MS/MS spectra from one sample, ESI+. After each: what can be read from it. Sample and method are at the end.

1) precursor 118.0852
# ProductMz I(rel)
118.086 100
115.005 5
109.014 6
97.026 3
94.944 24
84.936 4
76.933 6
The ion is C5H12NO2+. This scan alone may not settle the call. Eluted at 6.0 min.

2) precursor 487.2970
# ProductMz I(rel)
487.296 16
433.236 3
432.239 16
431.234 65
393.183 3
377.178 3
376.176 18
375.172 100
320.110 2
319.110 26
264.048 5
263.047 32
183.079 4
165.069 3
Tentatively CC(C)(C)c1cc2c(c(C(C)(C)C)c1)OP(=O)(O)Oc1c(cc(C(C)(C)C)cc1C(C)(C)C)C2 (C29H43O4P, [M+H]+). Class: Organic phosphoric acids and derivatives. Eluted at 6.2 min.
Chance of each structure for C29H43O4P [M+H]+: 56% CC(C)(C)c1cc2c(c(C(C)(C)C)c1)OP(=O)(O)Oc1c(cc(C(C)(C)C)cc1C(C)(C)C)C2; 3% COP1(=O)Oc2c(cc(C(C)(C)C)cc2C(C)(C)C)-c2cc(C(C)(C)C)cc(C(C)(C)C)c2O1; 3% CC(C)(C)c1cc(C(C)(C)C)c2cc1Cc1cc(c(C(C)(C)C)cc1C(C)(C)C)OP(=O)(O)O2; 38% not listed
Fragment ions: m/z 319.110 C17H20O4P+; m/z 375.172 C21H28O4P+; m/z 431.234 C25H36O4P+ (C4H8 lost); m/z 487.296 C29H44O4P+ precursor

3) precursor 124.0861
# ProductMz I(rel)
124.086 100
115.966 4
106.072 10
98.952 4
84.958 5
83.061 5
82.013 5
The ion is C6H10N3+. This scan alone may not settle the call. Eluted at 6.3 min.

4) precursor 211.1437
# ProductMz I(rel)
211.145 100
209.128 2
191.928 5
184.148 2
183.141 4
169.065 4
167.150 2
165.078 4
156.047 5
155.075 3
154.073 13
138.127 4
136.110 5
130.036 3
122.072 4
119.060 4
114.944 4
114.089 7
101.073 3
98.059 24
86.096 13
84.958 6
Ion formula probably C11H19N2O2+. Eluted at 5.4 min.
Chance of each structure for C11H18N2O2 [M+H]+: 6% Cyclo(proline-leucine), CC(C)CC1NC(=O)C2CCCN2C1=O; 4% CCCCC1NC(=O)C2CCCN2C1=O; 90% not listed
Fragment ions: m/z 86.096 C5H12N+; m/z 98.059 C5H8NO+; m/z 138.127 C9H16N+ (C2H3NO2 lost); m/z 211.145 C11H19N2O2+ precursor

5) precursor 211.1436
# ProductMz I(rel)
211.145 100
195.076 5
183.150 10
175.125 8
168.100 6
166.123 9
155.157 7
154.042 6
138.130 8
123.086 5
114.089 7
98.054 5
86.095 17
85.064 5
C11H19N2O2+; most likely C11H18N2O2 as [M+H]+. No structure assigned. Eluted at 7.6 min.

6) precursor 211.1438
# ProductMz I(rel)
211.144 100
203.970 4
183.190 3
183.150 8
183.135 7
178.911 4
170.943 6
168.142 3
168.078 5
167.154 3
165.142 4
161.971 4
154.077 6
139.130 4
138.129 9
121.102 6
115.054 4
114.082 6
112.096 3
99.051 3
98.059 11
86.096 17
C11H19N2O2+; most likely C11H18N2O2 as [M+H]+. No structure assigned. Eluted at 6.0 min.

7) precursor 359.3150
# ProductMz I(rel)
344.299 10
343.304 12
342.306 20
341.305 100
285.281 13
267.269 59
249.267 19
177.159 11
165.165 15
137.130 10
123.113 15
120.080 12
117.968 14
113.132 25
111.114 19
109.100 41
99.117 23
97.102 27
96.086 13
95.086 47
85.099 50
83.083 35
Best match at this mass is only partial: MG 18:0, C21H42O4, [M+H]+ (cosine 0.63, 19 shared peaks). Ranked ion formulas (unconfirmed): C21H43O4+ (score 0.95, explains 52%). The first would be C21H42O4 as [M+H]+. Under C21H43O4+: assigned ions: 341.305 C21H41O3+, 267.269 C18H35O+, 113.132 C8H17+, 109.100 C8H13+, 99.117 C7H15+, 97.102 C7H13+, 95.086 C7H11+, 85.099 C6H13+. Neutral losses: H2O to 341.305. Eluted at 7.1 min.

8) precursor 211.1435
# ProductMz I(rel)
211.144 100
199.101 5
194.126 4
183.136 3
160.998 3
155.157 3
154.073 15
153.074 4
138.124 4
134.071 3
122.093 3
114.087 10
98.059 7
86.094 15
The ion is C11H19N2O2+. Eluted at 7.0 min.

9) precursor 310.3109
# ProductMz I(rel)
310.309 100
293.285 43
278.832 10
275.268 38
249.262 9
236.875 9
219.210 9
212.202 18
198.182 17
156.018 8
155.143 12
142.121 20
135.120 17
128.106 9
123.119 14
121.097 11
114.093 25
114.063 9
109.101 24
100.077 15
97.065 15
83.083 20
Likely the lipid FA 20:1 amide (C20H39NO, [M+H]+). Eluted at 7.1 min.

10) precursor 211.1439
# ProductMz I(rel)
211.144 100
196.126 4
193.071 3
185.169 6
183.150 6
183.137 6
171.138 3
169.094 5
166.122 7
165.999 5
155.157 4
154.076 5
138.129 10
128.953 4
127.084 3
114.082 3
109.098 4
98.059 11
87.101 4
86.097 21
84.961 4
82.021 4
[M+H]+ of C11H18N2O2; a weak lead is Cyclo(proline-leucine), CC(C)CC1NC(=O)C2CCCN2C1=O or something close to it. Eluted at 5.6 min.

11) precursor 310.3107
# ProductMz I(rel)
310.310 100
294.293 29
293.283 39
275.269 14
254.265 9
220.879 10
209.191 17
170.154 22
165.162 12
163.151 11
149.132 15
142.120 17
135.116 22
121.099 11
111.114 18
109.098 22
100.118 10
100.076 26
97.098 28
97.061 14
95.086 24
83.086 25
Likely the lipid FA 20:1 amide (C20H39NO, [M+H]+). Eluted at 7.2 min.
Fragment ions: m/z 83.086 C6H11+; m/z 95.086 C7H11+; m/z 100.076 C5H10NO+; m/z 135.116 C10H15+; m/z 149.132 C11H17+; m/z 165.162 C12H21+; m/z 170.154 C10H20NO+; m/z 209.191 C14H25O+; m/z 293.283 C20H37O+ (NH3 lost); m/z 310.310 C20H40NO+ precursor

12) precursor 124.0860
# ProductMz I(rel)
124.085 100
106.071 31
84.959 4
The ion is C6H10N3+. This scan alone may not settle the call. Eluted at 5.9 min.

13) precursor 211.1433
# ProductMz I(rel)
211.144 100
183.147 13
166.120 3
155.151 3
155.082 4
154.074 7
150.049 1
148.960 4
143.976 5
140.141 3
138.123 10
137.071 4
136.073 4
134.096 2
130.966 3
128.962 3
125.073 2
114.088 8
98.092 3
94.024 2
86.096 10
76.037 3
[M+H]+ of C11H18N2O2; a weak lead is Cyclo(proline-leucine), CC(C)CC1NC(=O)C2CCCN2C1=O or something close to it. Eluted at 6.0 min.

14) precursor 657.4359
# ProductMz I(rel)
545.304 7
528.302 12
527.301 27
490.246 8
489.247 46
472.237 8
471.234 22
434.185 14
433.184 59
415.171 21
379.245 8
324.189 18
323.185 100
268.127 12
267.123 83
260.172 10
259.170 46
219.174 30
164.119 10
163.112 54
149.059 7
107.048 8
Tentatively CC(C)(C)c1cc(CCC(=O)OCC(CO)(CO)COC(=O)CCc2cc(C(C)(C)C)c(O)c(C(C)(C)C)c2)cc(C(C)(C)C)c1O (C39H60O8, [M+H]+). Class: Benzene and substituted derivatives. Eluted at 6.6 min.
Chance of each structure for C39H60O8 [M+H]+: 63% CC(C)(C)c1cc(CCC(=O)OCC(CO)(CO)COC(=O)CCc2cc(C(C)(C)C)c(O)c(C(C)(C)C)c2)cc(C(C)(C)C)c1O; 7% CC(C)(C)c1cc(CCC(=O)OCC(C)(COC(=O)CCc2cc(C(C)(C)C)c(O)c(C(C)(C)C)c2)C(O)O)cc(C(C)(C)C)c1O; 30% not listed
Fragment ions: m/z 107.048 C7H7O+; m/z 149.059 C9H9O2+; m/z 163.112 C11H15O+; m/z 219.174 C15H23O+; m/z 259.170 C17H23O2+; m/z 267.123 C14H19O5+; m/z 323.185 C18H27O5+; m/z 379.245 C22H35O5+; m/z 415.171 C23H27O7+; m/z 433.184 C23H29O8+; m/z 471.234 C27H35O7+; m/z 489.247 C27H37O8+; m/z 527.301 C31H43O7+; m/z 545.304 C31H45O8+

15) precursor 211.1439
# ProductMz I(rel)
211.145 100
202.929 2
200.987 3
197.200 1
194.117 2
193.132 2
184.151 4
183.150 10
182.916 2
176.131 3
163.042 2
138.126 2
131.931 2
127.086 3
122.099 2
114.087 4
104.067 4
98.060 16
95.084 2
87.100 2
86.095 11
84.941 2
C11H19N2O2+; most likely C11H18N2O2 as [M+H]+. No structure assigned. Class: Carboxylic acids and derivatives. Eluted at 5.4 min.
Chance of each structure for C11H18N2O2 [M+H]+: 43% Cyclo(proline-leucine), CC(C)CC1NC(=O)C2CCCN2C1=O; 7% CCCCC1NC(=O)C2CCCN2C1=O; 50% not listed
Fragment ions: m/z 86.095 C5H12N+; m/z 95.084 C7H11+; m/z 98.060 C5H8NO+; m/z 127.086 C6H11N2O+ (C5H8O lost); m/z 138.126 C9H16N+ (C2H3NO2 lost); m/z 183.150 C10H19N2O+ (CO lost); m/z 193.132 C11H17N2O+ (H2O lost); m/z 194.117 C11H16NO2+ (NH3 lost); m/z 211.145 C11H19N2O2+ precursor

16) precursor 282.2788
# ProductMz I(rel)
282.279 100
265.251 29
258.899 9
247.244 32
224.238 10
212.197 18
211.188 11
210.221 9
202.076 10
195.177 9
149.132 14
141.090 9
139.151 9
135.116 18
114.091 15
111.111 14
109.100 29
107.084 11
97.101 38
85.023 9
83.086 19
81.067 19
Likely the lipid FA 18:1 amide (C18H35NO, [M+H]+). Eluted at 6.4 min.

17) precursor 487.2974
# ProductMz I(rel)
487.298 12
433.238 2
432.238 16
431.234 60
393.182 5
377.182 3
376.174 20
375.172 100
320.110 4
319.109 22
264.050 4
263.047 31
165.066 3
Tentatively CC(C)(C)c1cc2c(c(C(C)(C)C)c1)OP(=O)(O)Oc1c(cc(C(C)(C)C)cc1C(C)(C)C)C2 (C29H43O4P, [M+H]+). Class: Organic phosphoric acids and derivatives. Eluted at 6.2 min.
Chance of each structure for C29H43O4P [M+H]+: 56% CC(C)(C)c1cc2c(c(C(C)(C)C)c1)OP(=O)(O)Oc1c(cc(C(C)(C)C)cc1C(C)(C)C)C2; 3% COP1(=O)Oc2c(cc(C(C)(C)C)cc2C(C)(C)C)-c2cc(C(C)(C)C)cc(C(C)(C)C)c2O1; 3% CC(C)(C)c1cc(C(C)(C)C)c2cc1Cc1cc(c(C(C)(C)C)cc1C(C)(C)C)OP(=O)(O)O2; 38% not listed
Fragment ions: m/z 319.109 C17H20O4P+; m/z 375.172 C21H28O4P+; m/z 431.234 C25H36O4P+ (C4H8 lost); m/z 487.298 C29H44O4P+ precursor

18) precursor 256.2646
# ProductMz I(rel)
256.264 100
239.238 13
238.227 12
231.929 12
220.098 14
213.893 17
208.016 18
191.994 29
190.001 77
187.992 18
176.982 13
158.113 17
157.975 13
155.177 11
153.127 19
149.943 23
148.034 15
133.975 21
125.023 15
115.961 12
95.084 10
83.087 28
Ion formula probably C16H34NO+. This scan alone may not settle the call. Much of the strong signal is not assigned to this ion. Eluted at 6.2 min.

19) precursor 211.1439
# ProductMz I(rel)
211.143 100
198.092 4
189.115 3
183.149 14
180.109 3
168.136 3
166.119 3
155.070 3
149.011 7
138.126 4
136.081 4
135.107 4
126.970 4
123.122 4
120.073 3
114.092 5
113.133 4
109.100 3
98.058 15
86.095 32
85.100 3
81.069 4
Ion formula probably C11H19N2O2+. Class: Carboxylic acids and derivatives. Eluted at 5.5 min.
Fragment ions: m/z 81.069 C6H9+; m/z 85.100 C6H13+; m/z 86.095 C5H12N+; m/z 98.058 C5H8NO+; m/z 109.100 C8H13+; m/z 113.133 C8H17+ (C3H2N2O2 lost); m/z 114.092 C6H12NO+ (C5H7NO lost); m/z 138.126 C9H16N+ (C2H3NO2 lost); m/z 183.149 C10H19N2O+ (CO lost)

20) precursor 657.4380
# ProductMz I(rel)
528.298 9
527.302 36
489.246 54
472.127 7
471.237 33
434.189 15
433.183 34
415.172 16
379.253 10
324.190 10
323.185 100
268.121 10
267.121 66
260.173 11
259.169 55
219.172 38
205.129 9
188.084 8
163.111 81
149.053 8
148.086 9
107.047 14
Tentatively CC(C)(C)c1cc(CCC(=O)OCC(CO)(CO)COC(=O)CCc2cc(C(C)(C)C)c(O)c(C(C)(C)C)c2)cc(C(C)(C)C)c1O (C39H60O8, [M+H]+). Class: Benzene and substituted derivatives. Eluted at 6.6 min.
Chance of each structure for C39H60O8 [M+H]+: 61% CC(C)(C)c1cc(CCC(=O)OCC(CO)(CO)COC(=O)CCc2cc(C(C)(C)C)c(O)c(C(C)(C)C)c2)cc(C(C)(C)C)c1O; 7% CC(C)(C)c1cc(CCC(=O)OCC(C)(COC(=O)CCc2cc(C(C)(C)C)c(O)c(C(C)(C)C)c2)C(O)O)cc(C(C)(C)C)c1O; 32% not listed
Fragment ions: m/z 163.111 C11H15O+; m/z 219.172 C15H23O+; m/z 259.169 C17H23O2+; m/z 267.121 C14H19O5+; m/z 323.185 C18H27O5+; m/z 415.172 C23H27O7+; m/z 433.183 C23H29O8+; m/z 471.237 C27H35O7+; m/z 489.246 C27H37O8+; m/z 527.302 C31H43O7+

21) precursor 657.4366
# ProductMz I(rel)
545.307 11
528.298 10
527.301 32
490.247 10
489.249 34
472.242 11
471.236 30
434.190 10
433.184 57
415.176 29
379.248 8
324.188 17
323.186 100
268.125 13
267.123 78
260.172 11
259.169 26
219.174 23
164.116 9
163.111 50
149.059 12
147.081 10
Tentatively CC(C)(C)c1cc(CCC(=O)OCC(CO)(CO)COC(=O)CCc2cc(C(C)(C)C)c(O)c(C(C)(C)C)c2)cc(C(C)(C)C)c1O (C39H60O8, [M+H]+). Class: Benzene and substituted derivatives. Eluted at 6.6 min.
Chance of each structure for C39H60O8 [M+H]+: 63% CC(C)(C)c1cc(CCC(=O)OCC(CO)(CO)COC(=O)CCc2cc(C(C)(C)C)c(O)c(C(C)(C)C)c2)cc(C(C)(C)C)c1O; 7% CC(C)(C)c1cc(CCC(=O)OCC(C)(COC(=O)CCc2cc(C(C)(C)C)c(O)c(C(C)(C)C)c2)C(O)O)cc(C(C)(C)C)c1O; 30% not listed
Fragment ions: m/z 147.081 C10H11O+; m/z 149.059 C9H9O2+; m/z 163.111 C11H15O+; m/z 219.174 C15H23O+; m/z 259.169 C17H23O2+; m/z 267.123 C14H19O5+; m/z 323.186 C18H27O5+; m/z 379.248 C22H35O5+; m/z 415.176 C23H27O7+; m/z 433.184 C23H29O8+; m/z 471.236 C27H35O7+; m/z 489.249 C27H37O8+; m/z 527.301 C31H43O7+; m/z 545.307 C31H45O8+

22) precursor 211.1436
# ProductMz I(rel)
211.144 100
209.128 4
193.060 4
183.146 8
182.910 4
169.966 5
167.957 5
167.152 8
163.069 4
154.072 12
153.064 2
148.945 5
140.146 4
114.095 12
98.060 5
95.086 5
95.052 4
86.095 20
[M+H]+ of C11H18N2O2; a weak lead is Cyclo(proline-leucine), CC(C)CC1NC(=O)C2CCCN2C1=O or something close to it. Eluted at 5.4 min.

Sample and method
Organism or sample type: Escherichia coli
Mass spectrometer: maXis 4G
Run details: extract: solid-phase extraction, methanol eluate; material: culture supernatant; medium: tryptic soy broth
Title: AMG Bloom Attack
